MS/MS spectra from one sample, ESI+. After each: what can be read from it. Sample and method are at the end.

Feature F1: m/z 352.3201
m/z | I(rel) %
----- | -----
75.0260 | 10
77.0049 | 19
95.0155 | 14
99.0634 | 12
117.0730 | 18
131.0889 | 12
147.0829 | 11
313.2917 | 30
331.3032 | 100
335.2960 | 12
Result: Ion formula probably C22H42NO2+. A better scan would help confirm this. Some main peaks are unassigned, so the spectrum may be mixed. tR 7.1 min.

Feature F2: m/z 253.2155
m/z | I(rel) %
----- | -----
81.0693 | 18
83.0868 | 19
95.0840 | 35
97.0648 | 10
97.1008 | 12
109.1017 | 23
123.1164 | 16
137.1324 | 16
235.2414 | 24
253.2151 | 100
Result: Composition C16H29O2+; not identified further. tR 7.0 min.

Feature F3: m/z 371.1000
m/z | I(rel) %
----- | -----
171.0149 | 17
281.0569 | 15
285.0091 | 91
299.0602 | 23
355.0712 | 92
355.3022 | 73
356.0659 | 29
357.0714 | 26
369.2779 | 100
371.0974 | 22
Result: Likely siloxane background ion. A better scan would help confirm this. Confidence 0.87. tR 7.1 min.

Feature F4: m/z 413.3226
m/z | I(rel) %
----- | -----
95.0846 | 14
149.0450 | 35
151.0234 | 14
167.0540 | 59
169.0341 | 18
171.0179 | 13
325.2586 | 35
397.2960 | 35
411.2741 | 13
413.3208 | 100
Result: Composition C22H46NaO5+; not identified further. Another ion of the same compound would help confirm this. tR 7.4 min.

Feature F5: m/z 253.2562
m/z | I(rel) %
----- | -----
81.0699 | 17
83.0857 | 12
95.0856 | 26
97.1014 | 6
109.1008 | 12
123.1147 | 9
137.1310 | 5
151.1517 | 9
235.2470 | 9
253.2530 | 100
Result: Not annotated. tR 7.0 min.

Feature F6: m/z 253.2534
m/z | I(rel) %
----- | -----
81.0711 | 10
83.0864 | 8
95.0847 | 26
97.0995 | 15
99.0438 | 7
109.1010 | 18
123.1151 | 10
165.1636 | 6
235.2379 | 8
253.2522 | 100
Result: Ion formula probably C17H33O+. A better scan would help confirm this. tR 7.1 min.

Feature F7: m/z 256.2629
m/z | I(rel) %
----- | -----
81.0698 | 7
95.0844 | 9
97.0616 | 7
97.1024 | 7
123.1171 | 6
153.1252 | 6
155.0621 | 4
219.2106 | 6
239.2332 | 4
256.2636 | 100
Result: Composition C16H34NO+; not identified further. tR 7.3 min.

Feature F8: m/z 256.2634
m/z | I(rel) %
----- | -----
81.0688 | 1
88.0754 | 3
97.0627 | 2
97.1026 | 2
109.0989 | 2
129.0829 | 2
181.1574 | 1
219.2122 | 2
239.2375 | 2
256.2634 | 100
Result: C16H34NO+; most likely C16H33NO as [M+H]+. No structure assigned. tR 7.2 min.

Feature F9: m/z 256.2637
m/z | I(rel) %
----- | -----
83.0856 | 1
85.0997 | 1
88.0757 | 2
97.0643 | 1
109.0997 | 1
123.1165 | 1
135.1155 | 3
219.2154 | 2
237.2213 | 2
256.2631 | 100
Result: C16H34NO+; most likely C16H33NO as [M+H]+. No structure assigned. tR 7.2 min.

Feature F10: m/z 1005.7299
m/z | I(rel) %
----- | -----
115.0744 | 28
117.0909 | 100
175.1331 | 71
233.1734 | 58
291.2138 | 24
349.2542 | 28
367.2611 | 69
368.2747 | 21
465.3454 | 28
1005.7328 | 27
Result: Ion formula probably C51H105O18+. A better scan would help confirm this. tR 6.9 min.

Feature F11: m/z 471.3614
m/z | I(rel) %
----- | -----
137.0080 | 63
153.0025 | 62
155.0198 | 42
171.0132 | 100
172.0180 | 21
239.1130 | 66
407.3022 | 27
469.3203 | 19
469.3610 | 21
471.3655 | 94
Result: No confident match or formula. tR 7.3 min.

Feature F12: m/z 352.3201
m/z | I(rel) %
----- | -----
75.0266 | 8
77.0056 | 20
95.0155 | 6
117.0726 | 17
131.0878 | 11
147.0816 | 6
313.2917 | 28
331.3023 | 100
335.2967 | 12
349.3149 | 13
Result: Ion formula probably C22H42NO2+. A better scan would help confirm this. Some main peaks are unassigned, so the spectrum may be mixed. tR 7.1 min.

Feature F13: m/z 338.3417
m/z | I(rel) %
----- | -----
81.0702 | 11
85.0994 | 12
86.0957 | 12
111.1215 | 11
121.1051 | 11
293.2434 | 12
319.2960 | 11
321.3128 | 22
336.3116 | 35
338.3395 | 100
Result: Ion formula probably C22H44NO+. tR 7.2 min.

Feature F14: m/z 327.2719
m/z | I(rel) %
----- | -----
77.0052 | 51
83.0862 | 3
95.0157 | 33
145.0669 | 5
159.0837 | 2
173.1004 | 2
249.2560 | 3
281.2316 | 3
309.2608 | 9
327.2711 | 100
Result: Precursor loses H2O to 309.2608. Low-mass fragments fit 83.0862 C6H11+. tR 7.0 min.

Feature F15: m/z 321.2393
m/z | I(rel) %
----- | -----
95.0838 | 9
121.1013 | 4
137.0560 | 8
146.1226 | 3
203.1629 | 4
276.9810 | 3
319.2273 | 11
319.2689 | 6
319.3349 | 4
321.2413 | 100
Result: Ion formula probably C18H34NaO3+. Another ion of the same compound would help confirm this. tR 7.4 min.

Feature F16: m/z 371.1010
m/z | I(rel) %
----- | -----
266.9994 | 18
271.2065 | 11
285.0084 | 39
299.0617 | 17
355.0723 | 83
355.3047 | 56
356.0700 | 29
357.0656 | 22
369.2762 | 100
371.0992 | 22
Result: Likely siloxane background ion. A better scan would help confirm this. Confidence 0.90. tR 7.1 min.

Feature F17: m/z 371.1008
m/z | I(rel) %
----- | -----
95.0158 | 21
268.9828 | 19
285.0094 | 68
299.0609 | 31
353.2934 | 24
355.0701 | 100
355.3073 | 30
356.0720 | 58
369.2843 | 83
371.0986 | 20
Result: Likely siloxane background ion. A better scan would help confirm this. Confidence 0.92. tR 7.3 min.

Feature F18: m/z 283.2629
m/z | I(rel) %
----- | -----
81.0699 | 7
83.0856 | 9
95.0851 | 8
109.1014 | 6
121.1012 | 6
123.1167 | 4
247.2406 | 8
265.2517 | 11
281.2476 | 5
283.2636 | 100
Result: Likely the lipid FA 18:1 (C18H34O2, [M+H]+). Confidence 0.80. tR 7.0 min.
Annotated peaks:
  m/z 81.0699 C6H9+
  m/z 83.0856 C6H11+
  m/z 95.0851 C7H11+
  m/z 109.1014 C8H13+
  m/z 121.1012 C9H13+
  m/z 123.1167 C9H15+
  m/z 247.2406 C18H31+ (loss of 2 H2O)
  m/z 265.2517 C18H33O+ (loss of H2O)
  m/z 283.2636 C18H35O2+ precursor

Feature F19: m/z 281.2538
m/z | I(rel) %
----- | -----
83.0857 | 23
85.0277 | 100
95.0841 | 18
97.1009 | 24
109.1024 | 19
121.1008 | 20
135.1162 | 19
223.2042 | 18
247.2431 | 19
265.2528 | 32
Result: Unknown. tR 7.2 min.

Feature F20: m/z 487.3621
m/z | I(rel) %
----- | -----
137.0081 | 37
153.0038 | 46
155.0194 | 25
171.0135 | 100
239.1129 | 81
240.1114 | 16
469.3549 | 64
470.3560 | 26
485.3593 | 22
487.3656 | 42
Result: Not annotated. tR 7.4 min.

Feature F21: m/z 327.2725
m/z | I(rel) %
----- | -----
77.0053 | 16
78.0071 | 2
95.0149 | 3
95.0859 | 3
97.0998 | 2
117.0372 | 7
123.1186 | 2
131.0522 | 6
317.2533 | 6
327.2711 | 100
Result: Low-mass fragments fit 95.0859 C7H11+. tR 7.3 min.

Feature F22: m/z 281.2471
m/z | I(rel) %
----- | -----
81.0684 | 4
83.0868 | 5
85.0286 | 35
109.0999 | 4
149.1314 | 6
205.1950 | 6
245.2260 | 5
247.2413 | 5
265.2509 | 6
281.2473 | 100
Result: C18H33O2+; most likely C18H32O2 as [M+H]+. No structure assigned. Confidence 0.80. tR 7.3 min.
Structure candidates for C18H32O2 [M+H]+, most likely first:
  CCCCCCCCCCCCC1CC(=O)C=C(C)O1 (in silico): 14%
  5,5-dihexylcyclohexane-1,3-dione, CCCCCCC1(CCCCCC)CC(=O)CC(=O)C1: 4%
  something else: 82%
Annotated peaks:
  m/z 85.0286 C4H5O2+
  m/z 149.1314 C11H17+
  m/z 205.1950 C15H25+ (loss of C3H8O2)
  m/z 245.2260 C18H29+ (loss of 2 H2O)
  m/z 281.2473 C18H33O2+ precursor

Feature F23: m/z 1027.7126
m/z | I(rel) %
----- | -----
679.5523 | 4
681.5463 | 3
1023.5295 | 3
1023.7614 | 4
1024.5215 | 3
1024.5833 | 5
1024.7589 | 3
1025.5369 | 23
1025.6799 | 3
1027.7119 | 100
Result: Ion formula probably C51H104NaO18+. Another ion of the same compound would help confirm this. tR 6.9 min.

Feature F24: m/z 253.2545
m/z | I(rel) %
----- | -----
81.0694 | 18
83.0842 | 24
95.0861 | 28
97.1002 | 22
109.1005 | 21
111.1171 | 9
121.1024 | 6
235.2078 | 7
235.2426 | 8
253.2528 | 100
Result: Precursor loses H2O to 235.2426. Low-mass fragments fit 111.1171 C8H15+, 95.0861 C7H11+. tR 7.0 min.

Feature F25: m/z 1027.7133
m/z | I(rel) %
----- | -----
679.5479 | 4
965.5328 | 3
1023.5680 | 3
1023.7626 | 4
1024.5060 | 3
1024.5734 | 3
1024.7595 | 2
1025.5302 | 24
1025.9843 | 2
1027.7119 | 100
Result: Ion formula probably C51H104NaO18+. Another ion of the same compound would help confirm this. tR 6.9 min.

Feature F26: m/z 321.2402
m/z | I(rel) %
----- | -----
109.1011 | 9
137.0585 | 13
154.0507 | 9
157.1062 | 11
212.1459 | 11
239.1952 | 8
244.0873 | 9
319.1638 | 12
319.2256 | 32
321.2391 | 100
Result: Low-mass fragments fit 109.1011 C8H13+. tR 7.2 min.

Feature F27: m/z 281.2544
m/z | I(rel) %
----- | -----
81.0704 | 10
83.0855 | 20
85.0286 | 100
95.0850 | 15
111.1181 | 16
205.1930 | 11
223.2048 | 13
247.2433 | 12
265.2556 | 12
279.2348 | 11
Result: Low-mass fragments fit 81.0704 C6H9+. tR 7.3 min.

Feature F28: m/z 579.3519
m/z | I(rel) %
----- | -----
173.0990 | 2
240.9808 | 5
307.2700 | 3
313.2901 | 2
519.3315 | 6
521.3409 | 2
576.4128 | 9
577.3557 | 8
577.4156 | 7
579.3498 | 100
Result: Precursor loses C2H4O2 to 519.3315. tR 7.0 min.

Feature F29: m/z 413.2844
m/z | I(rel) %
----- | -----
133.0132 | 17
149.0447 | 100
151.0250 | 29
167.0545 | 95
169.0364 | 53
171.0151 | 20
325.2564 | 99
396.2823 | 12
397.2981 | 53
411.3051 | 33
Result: Unassigned. tR 7.3 min.

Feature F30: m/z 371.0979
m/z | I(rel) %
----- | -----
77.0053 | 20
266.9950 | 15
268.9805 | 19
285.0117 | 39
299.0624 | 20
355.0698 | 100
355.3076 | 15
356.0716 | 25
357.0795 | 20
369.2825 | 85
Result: Unassigned. tR 7.4 min.

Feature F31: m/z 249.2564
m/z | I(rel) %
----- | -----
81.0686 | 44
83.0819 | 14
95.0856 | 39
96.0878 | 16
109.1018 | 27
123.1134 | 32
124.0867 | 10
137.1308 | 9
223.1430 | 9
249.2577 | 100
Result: Ion formula probably C18H33+. Another ion of the same compound would help confirm this. tR 7.2 min.

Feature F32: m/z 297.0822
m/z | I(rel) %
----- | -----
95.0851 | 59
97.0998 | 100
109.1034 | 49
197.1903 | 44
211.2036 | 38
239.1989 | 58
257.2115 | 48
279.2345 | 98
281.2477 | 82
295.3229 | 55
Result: Low-mass fragments fit 95.0851 C7H11+. tR 7.1 min.

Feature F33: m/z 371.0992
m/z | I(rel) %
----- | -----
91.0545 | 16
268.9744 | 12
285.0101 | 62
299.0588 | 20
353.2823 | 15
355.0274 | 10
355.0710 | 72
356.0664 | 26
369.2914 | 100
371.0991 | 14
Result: Likely siloxane background ion. A better scan would help confirm this. Confidence 0.89. tR 7.4 min.

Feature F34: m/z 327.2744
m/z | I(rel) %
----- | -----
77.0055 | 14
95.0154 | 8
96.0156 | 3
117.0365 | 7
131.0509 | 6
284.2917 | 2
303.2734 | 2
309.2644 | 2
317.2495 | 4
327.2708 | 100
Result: Precursor loses H2O to 309.2644. tR 7.3 min.

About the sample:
Instrument: maXis
Study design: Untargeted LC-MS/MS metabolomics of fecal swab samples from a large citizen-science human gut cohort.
Run type: blank
Dataset: AmericanGut3K dataset
Tags: Fecal
